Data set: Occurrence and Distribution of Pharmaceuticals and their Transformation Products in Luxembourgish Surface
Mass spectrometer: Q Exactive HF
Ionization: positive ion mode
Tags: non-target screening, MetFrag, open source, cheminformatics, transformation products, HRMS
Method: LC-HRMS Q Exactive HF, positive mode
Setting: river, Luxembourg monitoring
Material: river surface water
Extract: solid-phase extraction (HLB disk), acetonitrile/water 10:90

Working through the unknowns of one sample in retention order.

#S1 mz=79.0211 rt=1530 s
79.0210 100 C2H7OS+ (precursor)
63.9977 53
61.0106 19 C2H5S+ loss of H2O
62.0185 4
62.9899 2
Interpretation: Dimethyl sulfoxide, C[S+](C)[O-]; C2H6OS, [M+H]+. No standard was run.
Ranked candidates for C2H6OS [M+H]+: Dimethyl sulfoxide, C[S+](C)[O-] (0.90); none of these (0.10)

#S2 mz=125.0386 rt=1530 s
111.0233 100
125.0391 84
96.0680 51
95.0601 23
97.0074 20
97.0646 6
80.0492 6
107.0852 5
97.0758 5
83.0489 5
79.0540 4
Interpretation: Losses from the precursor: C2H4 to 97.0074.

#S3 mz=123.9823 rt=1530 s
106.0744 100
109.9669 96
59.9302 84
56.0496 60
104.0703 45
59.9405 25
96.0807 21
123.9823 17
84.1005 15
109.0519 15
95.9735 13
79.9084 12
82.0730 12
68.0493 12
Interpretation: Likely inorganic or metal-containing ion. This scan alone may not settle the call.
